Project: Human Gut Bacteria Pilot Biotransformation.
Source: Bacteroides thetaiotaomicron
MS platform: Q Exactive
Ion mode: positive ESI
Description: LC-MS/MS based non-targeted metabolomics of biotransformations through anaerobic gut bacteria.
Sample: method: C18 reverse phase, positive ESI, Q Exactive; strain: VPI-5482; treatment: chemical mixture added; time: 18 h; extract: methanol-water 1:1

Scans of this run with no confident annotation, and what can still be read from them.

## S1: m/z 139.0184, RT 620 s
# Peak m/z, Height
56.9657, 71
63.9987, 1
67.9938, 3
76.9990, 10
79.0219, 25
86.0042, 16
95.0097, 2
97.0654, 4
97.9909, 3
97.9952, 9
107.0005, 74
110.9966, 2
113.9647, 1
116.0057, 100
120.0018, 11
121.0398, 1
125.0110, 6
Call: Likely calcium adduct ion: CaC4H7N2O+. This scan alone may not settle the call.

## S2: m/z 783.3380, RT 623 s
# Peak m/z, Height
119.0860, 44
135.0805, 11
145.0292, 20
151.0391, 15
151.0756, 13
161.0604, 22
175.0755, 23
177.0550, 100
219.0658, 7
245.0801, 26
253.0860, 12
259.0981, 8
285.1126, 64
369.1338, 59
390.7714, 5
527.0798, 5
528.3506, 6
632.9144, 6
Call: Fragments with one fitting formula: 135.0805 C9H11O+, 119.0860 C9H11+.

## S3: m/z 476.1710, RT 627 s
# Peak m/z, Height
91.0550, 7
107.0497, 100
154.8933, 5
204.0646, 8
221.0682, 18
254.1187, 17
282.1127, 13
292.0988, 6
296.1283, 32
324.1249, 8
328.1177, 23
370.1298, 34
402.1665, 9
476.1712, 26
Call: Fragments with one fitting formula: 107.0497 C7H7O+, 91.0550 C7H7+.
